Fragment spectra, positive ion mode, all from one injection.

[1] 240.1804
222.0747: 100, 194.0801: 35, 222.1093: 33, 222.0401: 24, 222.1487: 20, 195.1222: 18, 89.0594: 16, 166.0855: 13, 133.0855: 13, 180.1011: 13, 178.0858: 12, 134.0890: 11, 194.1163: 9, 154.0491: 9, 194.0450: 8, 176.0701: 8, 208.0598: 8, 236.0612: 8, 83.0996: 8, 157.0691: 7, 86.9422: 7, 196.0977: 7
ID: The ion is C10H26NO5+. A better scan would help confirm this. Retention time: 1.2 min.

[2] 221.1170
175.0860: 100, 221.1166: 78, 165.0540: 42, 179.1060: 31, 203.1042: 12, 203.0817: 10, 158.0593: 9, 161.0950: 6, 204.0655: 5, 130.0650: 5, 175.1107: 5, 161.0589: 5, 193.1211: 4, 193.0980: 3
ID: Best ion formula, uncertain: C13H17O3+. Retention time: 1.3 min.

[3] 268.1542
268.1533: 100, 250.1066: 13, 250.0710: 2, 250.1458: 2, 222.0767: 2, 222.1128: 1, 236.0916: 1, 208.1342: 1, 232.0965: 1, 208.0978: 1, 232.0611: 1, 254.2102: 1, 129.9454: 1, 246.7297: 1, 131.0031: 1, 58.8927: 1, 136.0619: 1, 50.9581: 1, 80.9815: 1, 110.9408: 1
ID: Best ion formula, uncertain: C14H22NO4+. Another ion of the same compound would help confirm this. Retention time: 1.3 min.

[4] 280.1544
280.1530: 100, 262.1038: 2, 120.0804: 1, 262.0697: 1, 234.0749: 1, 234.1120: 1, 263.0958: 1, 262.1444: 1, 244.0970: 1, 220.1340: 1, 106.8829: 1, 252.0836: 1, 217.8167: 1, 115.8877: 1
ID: The ion is C15H22NO4+. Another ion of the same compound would help confirm this. Retention time: 1.3 min.

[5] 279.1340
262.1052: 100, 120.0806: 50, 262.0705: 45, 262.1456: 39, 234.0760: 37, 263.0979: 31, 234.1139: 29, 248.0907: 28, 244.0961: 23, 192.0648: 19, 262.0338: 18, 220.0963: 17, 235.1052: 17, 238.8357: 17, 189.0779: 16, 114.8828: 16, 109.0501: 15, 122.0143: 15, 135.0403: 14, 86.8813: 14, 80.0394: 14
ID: Precursor loses CH5N to 248.0907, H2O + NH3 to 244.0961, C2H7N to 234.0760. By mass alone: 120.0806 C8H10N+, 109.0501 C4H5N4+. Retention time: 1.4 min.

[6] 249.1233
249.1234: 100 <C13H17N2O3+ (precursor)>, 187.1224: 22 <C12H15N2+ (loss of CH2O3)>, 231.1132: 13, 122.0722: 12 <C8H10O+•>, 202.0856: 4 <C12H12NO2+ (loss of CH5NO)>, 72.0803: 3 <C4H10N+>, 189.0911: 2 <C12H13O2+ (loss of CH4N2O)>, 231.0778: 2, 203.1069: 2, 231.1374: 2, 161.0961: 1 <C11H13O+ (loss of C2H4N2O2)>, 158.0968: 1, 150.0583: 1, 203.1433: 1, 189.1276: 1, 172.1000: 1, 203.0702: 1 <C12H11O3+ (loss of CH6N2)>, 144.0811: 1, 232.0971: 1, 207.1014: 1, 175.0746: 1, 175.1120: 1
ID: C13H17N2O3+; most likely C13H16N2O3 as [M+H]+. No structure assigned. A better scan would help confirm this. (p = 0.84). Retention time: 1.4 min.

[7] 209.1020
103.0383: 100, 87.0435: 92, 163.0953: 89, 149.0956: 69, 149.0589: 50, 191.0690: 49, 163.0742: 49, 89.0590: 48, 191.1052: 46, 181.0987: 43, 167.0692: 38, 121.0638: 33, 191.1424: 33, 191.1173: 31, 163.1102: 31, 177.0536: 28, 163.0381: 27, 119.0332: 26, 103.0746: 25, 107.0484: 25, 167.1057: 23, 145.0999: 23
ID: Precursor loses CH2O2 to 163.0953. By mass alone: 145.0999 C11H13+, 103.0746 C5H11O2+, 103.0383 C4H7O3+, 89.0590 C4H9O2+, 87.0435 C4H7O2+. Retention time: 1.6 min.

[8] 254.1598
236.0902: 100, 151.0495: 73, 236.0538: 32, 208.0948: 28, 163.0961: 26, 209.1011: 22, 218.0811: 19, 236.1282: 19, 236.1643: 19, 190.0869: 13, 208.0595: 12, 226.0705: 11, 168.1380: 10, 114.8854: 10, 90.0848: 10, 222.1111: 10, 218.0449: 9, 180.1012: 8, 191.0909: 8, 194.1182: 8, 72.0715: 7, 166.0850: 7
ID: The ion is C10H24NO6+. A better scan would help confirm this. Retention time: 1.6 min.

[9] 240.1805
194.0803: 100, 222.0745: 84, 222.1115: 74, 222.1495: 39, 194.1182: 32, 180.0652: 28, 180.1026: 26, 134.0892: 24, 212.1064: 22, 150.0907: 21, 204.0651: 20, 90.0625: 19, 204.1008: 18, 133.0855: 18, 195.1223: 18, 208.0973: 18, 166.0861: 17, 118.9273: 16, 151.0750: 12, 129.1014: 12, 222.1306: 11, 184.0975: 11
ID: The ion is C10H26NO5+. A better scan would help confirm this. Retention time: 1.7 min.

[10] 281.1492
281.1493: 100 <C14H21N2O4+ (precursor)>, 263.1374: 10 <C14H19N2O3+ (loss of H2O)>, 263.1024: 4, 245.1286: 2, 235.1082: 2, 237.1220: 1 <C12H17N2O3+ (loss of C2H4O)>, 221.0915: 1 <C11H13N2O3+ (loss of C3H8O)>, 162.0403: 1, 264.0856: 1, 236.0910: 1 <C12H14NO4+ (loss of C2H7N)>, 207.1146: 1, 136.0612: 1, 263.0673: 1, 239.1039: 1, 249.0856: 1, 219.1129: 1, 253.1170: 1 <C12H17N2O4+ (loss of C2H4)>, 168.0650: 1 <C8H10NO3+>
ID: The ion is C14H21N2O4+. A better scan would help confirm this. (p = 0.93). Retention time: 1.7 min.

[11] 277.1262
277.1243: 100 <C10H22NaO7+ (precursor)>, 259.1145: 57 <C10H20NaO6+ (loss of H2O)>
ID: C10H22NaO7+; most likely C10H22O7 as [M+Na]+. No structure assigned. A better scan would help confirm this. (p = 0.77). Retention time: 1.9 min.

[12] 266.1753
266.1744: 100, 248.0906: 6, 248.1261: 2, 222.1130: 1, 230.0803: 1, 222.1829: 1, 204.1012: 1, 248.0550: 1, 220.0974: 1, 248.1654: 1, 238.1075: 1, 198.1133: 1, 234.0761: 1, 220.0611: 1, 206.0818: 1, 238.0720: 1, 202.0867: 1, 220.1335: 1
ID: Best ion formula, uncertain: C15H24NO3+. A better scan would help confirm this. Retention time: 1.9 min.

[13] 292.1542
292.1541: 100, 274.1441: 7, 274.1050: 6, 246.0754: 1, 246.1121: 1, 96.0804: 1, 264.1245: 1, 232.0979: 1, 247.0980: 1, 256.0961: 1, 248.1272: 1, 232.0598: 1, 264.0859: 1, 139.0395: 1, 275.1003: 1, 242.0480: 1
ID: Best ion formula, uncertain: C16H22NO4+. This spectrum alone may not be enough to confirm it. Retention time: 1.9 min.

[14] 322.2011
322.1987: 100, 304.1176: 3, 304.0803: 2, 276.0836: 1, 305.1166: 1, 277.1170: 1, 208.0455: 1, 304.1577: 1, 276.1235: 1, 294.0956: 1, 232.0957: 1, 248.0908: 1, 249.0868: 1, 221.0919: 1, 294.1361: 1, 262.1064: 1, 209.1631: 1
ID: Best ion formula, uncertain: C18H28NO4+. A better scan would help confirm this. Retention time: 1.9 min.

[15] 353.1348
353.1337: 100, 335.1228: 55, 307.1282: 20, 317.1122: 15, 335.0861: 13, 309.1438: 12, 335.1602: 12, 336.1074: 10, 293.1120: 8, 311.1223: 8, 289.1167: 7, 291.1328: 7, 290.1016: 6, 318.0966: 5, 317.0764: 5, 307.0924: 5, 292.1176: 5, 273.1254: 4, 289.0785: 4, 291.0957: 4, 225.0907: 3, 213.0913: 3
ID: Precursor loses H2O to 335.1228, 2 H2O to 317.1122, CO2 to 309.1438, CH2O2 to 307.1282. Tentative formulas, best first: C16H21N2O7+, score 0.73. Top candidate: [M+H]+ of C16H20N2O7. Under C16H21N2O7+: main product ions: 336.1074 C16H18NO7+, 335.1228 C16H19N2O6+, 318.0966 C16H16NO6+, 317.1122 C16H17N2O5+, 311.1223 C14H19N2O6+, 309.1438 C15H21N2O5+, 307.1282 C15H19N2O5+, 293.1120 C14H17N2O5+, 292.1176 C15H18NO5+, 291.1328 C15H19N2O4+, 291.0957 C14H15N2O5+, 290.1016 C15H16NO5+, 289.1167 C15H17N2O4+, 225.0907 C15H13O2+. Retention time: 2.0 min.

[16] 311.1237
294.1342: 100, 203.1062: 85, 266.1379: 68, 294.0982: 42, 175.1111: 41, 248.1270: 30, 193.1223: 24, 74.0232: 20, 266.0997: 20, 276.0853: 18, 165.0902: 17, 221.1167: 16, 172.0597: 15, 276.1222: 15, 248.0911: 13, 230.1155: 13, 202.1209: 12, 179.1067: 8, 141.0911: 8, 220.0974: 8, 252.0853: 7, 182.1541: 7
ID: The ion is C14H19N2O6+. A better scan would help confirm this. Retention time: 2.0 min.

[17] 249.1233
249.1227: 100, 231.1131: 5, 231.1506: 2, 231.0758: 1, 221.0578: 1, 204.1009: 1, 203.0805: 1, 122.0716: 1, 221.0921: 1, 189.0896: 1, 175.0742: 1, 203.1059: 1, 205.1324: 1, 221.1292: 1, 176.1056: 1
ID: The ion is C13H17N2O3+. Retention time: 2.0 min.

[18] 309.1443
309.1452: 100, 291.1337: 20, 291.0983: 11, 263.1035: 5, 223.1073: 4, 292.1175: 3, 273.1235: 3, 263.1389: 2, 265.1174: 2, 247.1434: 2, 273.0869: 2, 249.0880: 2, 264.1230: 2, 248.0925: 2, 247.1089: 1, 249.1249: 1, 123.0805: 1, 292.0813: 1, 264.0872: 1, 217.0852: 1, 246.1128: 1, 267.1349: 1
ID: Precursor loses NH3 to 292.1175, H2O to 291.1337, CH2O2 to 263.1389. By mass alone: 123.0805 C8H11O+. Retention time: 2.0 min.

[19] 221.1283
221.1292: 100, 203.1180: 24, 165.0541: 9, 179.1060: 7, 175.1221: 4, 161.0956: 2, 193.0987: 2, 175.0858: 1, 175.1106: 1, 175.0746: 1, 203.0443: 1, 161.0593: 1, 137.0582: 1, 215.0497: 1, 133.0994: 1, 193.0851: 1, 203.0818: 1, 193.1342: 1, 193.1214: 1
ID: Precursor loses H2O to 203.1180, CH2O2 to 175.1221. Retention time: 2.0 min.

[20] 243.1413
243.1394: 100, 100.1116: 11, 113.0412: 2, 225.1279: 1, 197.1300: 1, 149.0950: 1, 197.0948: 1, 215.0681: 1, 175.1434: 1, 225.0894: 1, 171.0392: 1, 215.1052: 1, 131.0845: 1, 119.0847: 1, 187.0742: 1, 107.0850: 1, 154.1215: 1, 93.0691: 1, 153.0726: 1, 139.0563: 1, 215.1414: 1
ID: By mass alone: 107.0850 C8H11+, 93.0691 C7H9+. Retention time: 2.1 min.

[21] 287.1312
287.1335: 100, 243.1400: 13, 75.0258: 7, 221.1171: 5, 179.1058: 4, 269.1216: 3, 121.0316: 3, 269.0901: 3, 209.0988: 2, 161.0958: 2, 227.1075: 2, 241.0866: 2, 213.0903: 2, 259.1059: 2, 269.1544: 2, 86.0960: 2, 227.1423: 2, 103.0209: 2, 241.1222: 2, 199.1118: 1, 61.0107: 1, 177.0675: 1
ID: Precursor loses CO2 to 243.1400. By mass alone: 86.0960 C5H12N+. Retention time: 2.1 min.

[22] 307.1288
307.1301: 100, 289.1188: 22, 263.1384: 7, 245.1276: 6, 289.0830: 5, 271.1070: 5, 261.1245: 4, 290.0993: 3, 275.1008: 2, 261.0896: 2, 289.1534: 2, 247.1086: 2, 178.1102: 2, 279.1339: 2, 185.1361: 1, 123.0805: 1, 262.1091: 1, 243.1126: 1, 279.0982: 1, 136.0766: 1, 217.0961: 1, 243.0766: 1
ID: Precursor loses 2 H2O to 271.1070, CO2 to 263.1384. By mass alone: 123.0805 C8H11O+. Retention time: 2.1 min.

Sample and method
Source given for the study: environmental samples
Acquired on: LTQ Orbitrap Elite
Material: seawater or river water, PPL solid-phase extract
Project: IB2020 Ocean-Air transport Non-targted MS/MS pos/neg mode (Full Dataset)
